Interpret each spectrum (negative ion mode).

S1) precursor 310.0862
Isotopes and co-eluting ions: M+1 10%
strong (>30%): 310.0860 [precursor]
medium (5-30%): 114.0562 [C5H8NO2-]
weak (<5%): 274.7362 248.0603 195.1146 190.1461 180.0208 154.1405 79.9570
Result: Tentatively NC(Cc1c[nH]c2ccccc12)C(=O)NCCS(=O)(=O)O (C13H17N3O4S, [M-H]-). Class: Carboxylic acids and derivatives. A better scan would help confirm this. RT 3.0 min. Energy setting: 30.
Ranked candidates for C13H17N3O4S [M-H]-: NC(Cc1c[nH]c2ccccc12)C(=O)NCCS(=O)(=O)O: 51%; none of these: 49%

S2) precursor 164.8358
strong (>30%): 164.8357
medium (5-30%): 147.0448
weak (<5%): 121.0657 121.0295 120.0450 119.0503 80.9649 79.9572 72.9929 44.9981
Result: No confident match or formula. RT 2.9 min. Energy setting: 30.

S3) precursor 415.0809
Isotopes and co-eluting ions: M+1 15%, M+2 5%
strong (>30%): 289.1188 [C15H17N2O4-] 271.1083 [C15H15N2O3-]
medium (5-30%): 397.1715 380.1455 335.1243 [C16H19N2O6-] 131.0460 [C4H7N2O3-] 130.0508 [C5H8NO3-] 80.9650 [HO3S-] 79.9573
weak (<5%): 336.1567
Result: Tentative composition C16H19N2O9S-. RT 3.0 min. Energy setting: 30.

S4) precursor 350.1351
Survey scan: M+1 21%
strong (>30%): 350.1346 [precursor] 306.1452 [C15H20N3O4-] 257.0927 [C14H13N2O3-] 221.0927 [C11H13N2O3-] 203.0823 [C11H11N2O2-] 146.0456 [C5H8NO4-] 128.0351 [C5H6NO3-]
medium (5-30%): 232.0975 [C13H14NO3-] 102.0559 [C4H8NO2-] 74.0246 [C2H4NO2-]
Result: Tentatively Gly-Phe-Glu, NCC(=O)NC(Cc1ccccc1)C(=O)NC(CCC(=O)O)C(=O)O or a related isomer (C16H21N3O6, [M-H]-). Class: Carboxylic acids and derivatives. RT 3.0 min. Energy setting: 30.
Ranked candidates for C16H21N3O6 [M-H]-: Gly-Phe-Glu, NCC(=O)NC(Cc1ccccc1)C(=O)NC(CCC(=O)O)C(=O)O: 67%; none of these: 33%

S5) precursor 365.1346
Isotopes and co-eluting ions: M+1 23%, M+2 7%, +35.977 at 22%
strong (>30%): 203.0822 [C11H11N2O2-]
medium (5-30%): 101.0245 [C4H5O3-]
weak (<5%): 329.1801 80.9649 61.9882
Result: Tentative composition C17H21N2O7-. RT 3.0 min. Energy setting: 30.

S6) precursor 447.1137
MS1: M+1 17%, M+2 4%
strong (>30%): 447.1133 [precursor]
medium (5-30%): 152.0112 [C7H4O4-•]
weak (<5%): 315.0724 [C13H15O9-] 271.0827 [C12H15O7-] 207.0300 [C10H7O5-] 163.0399 [C9H7O3-] 161.0453 [C6H9O5-] 153.0190 [C7H5O4-] 109.0293 [C6H5O2-] 101.0237 [C4H5O3-]
Result: Tentatively O=C(O)c1cc(OC2OC(CO)C(O)C(O)C2OC2OCC(O)(CO)C2O)ccc1O or a related isomer (C18H24O13, [M-H]-). Class: Organooxygen compounds. RT 3.0 min. Energy setting: 30.
Ranked candidates for C18H24O13 [M-H]-: O=C(O)c1cc(OC2OC(CO)C(O)C(O)C2OC2OCC(O)(CO)C2O)ccc1O: 34%; none of these: 66%

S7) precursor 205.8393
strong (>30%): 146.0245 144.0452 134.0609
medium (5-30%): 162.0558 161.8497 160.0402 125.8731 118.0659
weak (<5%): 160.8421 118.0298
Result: Likely inorganic or metal-containing ion. A better scan would help confirm this. The spectrum may be mixed. RT 2.9 min. Energy setting: 30.

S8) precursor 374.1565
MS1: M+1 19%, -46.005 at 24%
strong (>30%): 356.1460 [C15H22N3O7-] 339.1174 258.1447 [C11H20N3O4-] 198.9935 128.0352 [C5H6NO3-]
medium (5-30%): 374.1573 [precursor] 259.1303 [C11H19N2O5-] 227.1034 [C10H15N2O4-] 146.0458 [C5H8NO4-] 96.0094 [C4H2NO2-]
Result: Composition C15H24N3O8-; not identified further. A better scan would help confirm this. RT 2.9 min. Energy setting: 30.

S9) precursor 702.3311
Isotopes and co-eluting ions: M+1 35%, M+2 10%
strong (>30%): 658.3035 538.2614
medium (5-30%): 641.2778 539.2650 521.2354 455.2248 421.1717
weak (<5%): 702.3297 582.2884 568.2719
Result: Ranked ion formulas (unconfirmed): C37H52NO10S- (score 0.08, explains 90%). RT 3.0 min. Energy setting: 30.

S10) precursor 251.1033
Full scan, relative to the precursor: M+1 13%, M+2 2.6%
strong (>30%): 251.1032 [precursor] 221.0927 [C11H13N2O3-] 164.0714 [C9H10NO2-] 73.0406 [C2H5N2O-]
medium (5-30%): 147.0449 [C9H7O2-] 103.0510 [C3H7N2O2-]
weak (<5%): 233.0936 177.1030 [C10H13N2O-] 169.0871 80.9651
Result: Likely Ser-phe, NC(CO)C(=O)NC(Cc1ccccc1)C(=O)O or a close isomer (C12H16N2O4, [M-H]-). Class: Carboxylic acids and derivatives. RT 3.0 min. Energy setting: 30.
Ranked candidates for C12H16N2O4 [M-H]-: Ser-phe, NC(CO)C(=O)NC(Cc1ccccc1)C(=O)O: 89%; none of these: 11%

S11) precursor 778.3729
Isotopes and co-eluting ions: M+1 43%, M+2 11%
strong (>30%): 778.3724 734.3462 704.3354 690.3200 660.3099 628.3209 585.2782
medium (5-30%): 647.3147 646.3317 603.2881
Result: Mass differences fit C5H8O4 to 646.3317. RT 3.1 min. Energy setting: 30.

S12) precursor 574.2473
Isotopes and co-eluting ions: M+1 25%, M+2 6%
strong (>30%): 574.2465 [precursor] 556.2368 [C22H34N7O10-] 442.1920 412.1835 [C17H26N5O7-]
medium (5-30%): 557.2213 [C22H33N6O11-] 544.2347 [C21H34N7O10-] 527.2141 526.2277 299.0985 242.0774 [C9H12N3O5-]
Result: C22H36N7O11-; most likely C22H37N7O11 as [M-H]-. No structure assigned. RT 3.0 min. Energy setting: 30.

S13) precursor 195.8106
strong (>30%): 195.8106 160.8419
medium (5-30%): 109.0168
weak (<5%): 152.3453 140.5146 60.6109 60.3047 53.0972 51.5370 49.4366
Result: Likely inorganic or metal-containing ion. A better scan would help confirm this. RT 3.0 min. Energy setting: 30.

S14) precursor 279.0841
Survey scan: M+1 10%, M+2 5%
strong (>30%): 160.0261
medium (5-30%): 144.0299 [C5H6NO4-] 134.0470 [C5H4N5-] 118.0509 [C4H8NO3-] 100.0038 [C3H2NO3-]
Result: Tentatively 3-hydroxy-2-(7H-purin-6-ylcarbamoylamino)butanoic acid, CC(O)C(NC(=O)Nc1ncnc2nc[nH]c12)C(=O)O (C10H12N6O4, [M-H]-). Class: Carboxylic acids and derivatives. RT 3.0 min. Energy setting: 30.
Ranked candidates for C10H12N6O4 [M-H]-: 3-hydroxy-2-(7H-purin-6-ylcarbamoylamino)butanoic acid, CC(O)C(NC(=O)Nc1ncnc2nc[nH]c12)C(=O)O: 53%; CC(O)C(NC(=O)Nc1ncnc2[nH]ncc12)C(=O)O: 5%; none of these: 42%

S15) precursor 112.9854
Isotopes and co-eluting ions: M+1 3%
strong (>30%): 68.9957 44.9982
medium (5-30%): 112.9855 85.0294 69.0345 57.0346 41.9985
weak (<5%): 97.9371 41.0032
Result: C2F3O2-; most likely C2HF3O2 as [M-H]-. No structure assigned. Much of the strong signal is not assigned to this ion. RT 3.0 min. Energy setting: 30.

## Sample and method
Sample origin: Mus musculus
MS platform: Thermo Orbitrap Exploris 120
Sample: time: 8 weeks; treatment: sodium fluoride (gavage); extract: 80% methanol-water; dose: 24 mg/kg; strain: C57BL/6J; material: ileal contents
Project: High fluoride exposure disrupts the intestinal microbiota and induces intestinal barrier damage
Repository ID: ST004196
